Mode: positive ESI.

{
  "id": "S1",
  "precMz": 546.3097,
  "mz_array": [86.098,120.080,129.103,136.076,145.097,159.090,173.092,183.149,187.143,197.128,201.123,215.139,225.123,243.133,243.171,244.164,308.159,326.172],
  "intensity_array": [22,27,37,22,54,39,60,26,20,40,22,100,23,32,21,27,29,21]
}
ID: Likely formula C24H43N5O9 ([M+H]+, ion C24H44N5O9+). This scan alone may not settle the call. Retention 204 s.
Annotated peaks: 120.080 C8H10N+; 136.076 C8H10NO+; 145.097 C6H13N2O2+; 173.092 C7H13N2O3+; 183.149 C10H19N2O+; 197.128 C10H17N2O2+; 201.123 C9H17N2O3+; 215.139 C10H19N2O3+; 225.123 C11H17N2O3+; 243.133 C9H17N5O3+•; 243.171 C12H23N2O3+; 308.159 C15H22N3O4+; 326.172 C17H26O6+•

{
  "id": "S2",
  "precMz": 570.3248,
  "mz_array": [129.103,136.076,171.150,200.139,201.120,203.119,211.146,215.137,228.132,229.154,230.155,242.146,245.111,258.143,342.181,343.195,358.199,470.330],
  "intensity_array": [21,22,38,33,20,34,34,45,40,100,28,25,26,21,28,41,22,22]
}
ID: Fragments with one fitting formula: 171.150 C9H19N2O+, 136.076 C8H10NO+. No formula scored well. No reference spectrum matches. Retention 210 s.

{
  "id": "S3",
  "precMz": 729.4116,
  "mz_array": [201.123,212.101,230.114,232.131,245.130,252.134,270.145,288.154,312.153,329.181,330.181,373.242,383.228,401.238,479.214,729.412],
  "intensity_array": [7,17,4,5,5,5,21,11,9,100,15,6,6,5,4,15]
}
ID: Likely formula C32H56N8O11 ([M+H]+, ion C32H57N8O11+). Likely class: Polypeptides. Retention 211 s.
Annotated peaks: 201.123 C9H17N2O3+; 212.101 C7H12N6O2+•; 232.131 C10H14N7+; 252.134 C12H18N3O3+; 270.145 C12H20N3O4+; 288.154 C12H22N3O5+; 479.214 C22H31N4O8+; 729.412 precursor

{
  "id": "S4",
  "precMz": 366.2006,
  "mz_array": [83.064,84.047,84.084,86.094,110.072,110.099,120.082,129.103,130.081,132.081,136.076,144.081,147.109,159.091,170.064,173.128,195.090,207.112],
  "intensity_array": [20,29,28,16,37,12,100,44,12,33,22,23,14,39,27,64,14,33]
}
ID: [M+H]+ of C18H27N3O5; a weak lead is Leu-Phe-Ser, CC(C)CC(N)C(=O)NC(Cc1ccccc1)C(=O)NC(CO)C(=O)O or something close to it. Retention 213 s.
Annotated peaks: 110.072 C5H8N3+; 120.082 C8H10N+; 129.103 C6H13N2O+; 132.081 C9H10N+; 136.076 C8H10NO+; 144.081 C10H10N+; 159.091 C10H11N2+; 173.128 C8H17N2O2+; 195.090 C13H11N2+; 207.112 C11H15N2O2+

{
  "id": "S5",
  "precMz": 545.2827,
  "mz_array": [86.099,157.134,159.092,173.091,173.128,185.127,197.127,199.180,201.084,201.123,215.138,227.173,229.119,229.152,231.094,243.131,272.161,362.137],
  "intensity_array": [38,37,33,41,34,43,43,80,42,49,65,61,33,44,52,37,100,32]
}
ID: Fragments with one fitting formula: 159.092 C10H11N2+. No formula scored well. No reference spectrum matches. Retention 202 s.

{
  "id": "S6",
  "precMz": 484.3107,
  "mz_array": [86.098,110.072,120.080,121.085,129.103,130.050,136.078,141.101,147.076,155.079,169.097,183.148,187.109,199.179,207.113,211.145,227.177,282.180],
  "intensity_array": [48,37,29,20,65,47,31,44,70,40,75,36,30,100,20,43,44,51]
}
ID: Tentative composition C23H42N5O6+. Retention 203 s.
Annotated peaks: 110.072 C5H8N3+; 120.080 C8H10N+; 121.085 C5H13O3+; 129.103 C6H13N2O+; 130.050 C5H8NO3+; 147.076 C5H11N2O3+; 155.079 C5H9N5O+•; 169.097 C8H13N2O2+; 207.113 C11H15N2O2+; 211.145 C11H19N2O2+; 282.180 C14H24N3O3+

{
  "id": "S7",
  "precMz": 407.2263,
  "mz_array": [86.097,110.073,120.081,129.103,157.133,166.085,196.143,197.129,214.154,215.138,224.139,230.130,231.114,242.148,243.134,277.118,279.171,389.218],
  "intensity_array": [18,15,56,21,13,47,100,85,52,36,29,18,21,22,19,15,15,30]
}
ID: Tentative composition C20H31N4O5+. This scan alone may not settle the call. Retention 213 s.
Annotated peaks: 86.097 C5H12N+; 120.081 C8H10N+; 157.133 C8H17N2O+; 166.085 C7H10N4O+•; 196.143 C10H18N3O+; 197.129 C10H17N2O2+; 215.138 C10H19N2O3+; 224.139 C11H18N3O2+; 230.130 C15H18O2+•; 243.134 C11H19N2O4+; 277.118 C14H17N2O4+; 279.171 C15H23N2O3+; 389.218 C20H29N4O4+ (H2O lost)
Possible structures for C20H30N4O5 [M+H]+ (probability): Leu-Gln-Phe, CC(C)CC(N)C(=O)NC(CCC(N)=O)C(=O)NC(Cc1ccccc1)C(=O)O: 5%; Gln-Ile-Phe, CCC(C)C(NC(=O)C(N)CCC(N)=O)C(=O)NC(Cc1ccccc1)C(=O)O: 4%; Leu-Phe-Gln, CC(C)CC(N)C(=O)NC(Cc1ccccc1)C(=O)NC(CCC(N)=O)C(=O)O: 3%; Gln-Leu-Phe, CC(C)CC(NC(=O)C(N)CCC(N)=O)C(=O)NC(Cc1ccccc1)C(=O)O: 3%; something else: 85%

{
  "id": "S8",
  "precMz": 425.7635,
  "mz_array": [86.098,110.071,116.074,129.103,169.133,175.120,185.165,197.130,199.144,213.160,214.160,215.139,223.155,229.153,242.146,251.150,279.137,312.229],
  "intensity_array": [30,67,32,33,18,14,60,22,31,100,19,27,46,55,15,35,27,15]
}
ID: Fragments with one fitting formula: 169.133 C9H17N2O+, 129.103 C6H13N2O+, 110.071 C5H8N3+. No formula scored well. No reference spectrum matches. Retention 206 s.

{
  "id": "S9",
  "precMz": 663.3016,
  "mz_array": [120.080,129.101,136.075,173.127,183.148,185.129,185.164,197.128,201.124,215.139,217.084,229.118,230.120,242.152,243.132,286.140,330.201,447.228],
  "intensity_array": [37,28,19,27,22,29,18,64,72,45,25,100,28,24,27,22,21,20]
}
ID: Fragments with one fitting formula: 120.080 C8H10N+. No formula scored well. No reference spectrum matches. Retention 208 s.

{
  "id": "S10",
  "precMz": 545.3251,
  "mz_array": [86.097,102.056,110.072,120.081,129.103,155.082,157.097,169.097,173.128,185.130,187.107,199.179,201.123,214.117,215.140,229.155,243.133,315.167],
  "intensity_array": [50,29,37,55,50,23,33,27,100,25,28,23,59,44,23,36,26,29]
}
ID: Fragments with one fitting formula: 173.128 C8H17N2O2+, 169.097 C8H13N2O2+, 157.097 C7H13N2O2+, 155.082 C7H11N2O2+. No formula scored well. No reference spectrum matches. Retention 211 s.

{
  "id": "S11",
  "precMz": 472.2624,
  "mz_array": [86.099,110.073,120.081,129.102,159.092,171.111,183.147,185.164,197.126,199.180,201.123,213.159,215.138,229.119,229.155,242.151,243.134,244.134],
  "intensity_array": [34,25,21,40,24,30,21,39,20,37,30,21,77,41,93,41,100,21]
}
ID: Fragments with one fitting formula: 159.092 C10H11N2+, 129.102 C6H13N2O+, 120.081 C8H10N+. No formula scored well. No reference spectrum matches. Retention 211 s.

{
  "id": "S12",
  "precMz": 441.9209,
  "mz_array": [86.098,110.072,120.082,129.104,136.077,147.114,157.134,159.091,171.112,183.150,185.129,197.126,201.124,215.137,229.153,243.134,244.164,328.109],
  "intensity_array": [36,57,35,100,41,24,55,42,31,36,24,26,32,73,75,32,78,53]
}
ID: No formula scored well. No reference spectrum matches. Retention 211 s.

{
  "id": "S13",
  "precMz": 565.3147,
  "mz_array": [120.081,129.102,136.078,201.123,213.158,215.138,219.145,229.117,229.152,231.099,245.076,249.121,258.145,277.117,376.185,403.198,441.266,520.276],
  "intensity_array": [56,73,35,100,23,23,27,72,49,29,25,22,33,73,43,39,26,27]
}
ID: Fragments with one fitting formula: 129.102 C6H13N2O+, 120.081 C8H10N+. No formula scored well. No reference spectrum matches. Retention 213 s.

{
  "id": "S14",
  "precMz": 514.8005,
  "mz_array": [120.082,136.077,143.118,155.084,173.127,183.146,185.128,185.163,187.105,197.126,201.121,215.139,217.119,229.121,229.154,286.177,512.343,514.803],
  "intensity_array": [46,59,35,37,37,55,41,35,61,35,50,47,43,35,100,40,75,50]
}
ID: Fragments with one fitting formula: 143.118 C7H15N2O+. No formula scored well. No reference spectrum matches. Retention 208 s.

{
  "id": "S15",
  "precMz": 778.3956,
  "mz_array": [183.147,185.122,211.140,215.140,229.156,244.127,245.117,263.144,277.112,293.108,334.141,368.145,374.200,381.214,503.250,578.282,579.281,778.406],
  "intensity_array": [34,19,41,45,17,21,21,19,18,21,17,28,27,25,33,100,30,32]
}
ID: Tentative composition C36H56N7O12+. Retention 202 s.
Annotated peaks: 211.140 C6H19N4O4+; 244.127 C8H16N6O3+•; 245.117 C15H17O3+; 277.112 C7H15N7O5+•; 334.141 C17H16N7O+; 374.200 C10H28N7O8+; 381.214 C18H29N4O5+; 503.250 C25H35N4O7+; 578.282 C27H40N5O9+; 579.281 C30H43O11+; 778.406 precursor
Possible structures for C36H55N7O12 [M+H]+ (probability): CCC(C)C(NC(=O)C1CCCN1C(=O)C(NC(=O)C(N)C(C)O)C(C)C)C(=O)NC(Cc1ccc(O)cc1)C(=O)NC(CCC(=O)O)C(=O)NCC(=O)O: 23%; something else: 77%

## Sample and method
Species: Mus musculus
Mass spectrometer: maXis 4G
Extract: methanol-water (7:3)
Material: duodenum
Treatment: glycocholic acid gavage
Dataset: Bile acids gavage experiment
Keywords: bile acids, mice
Accession: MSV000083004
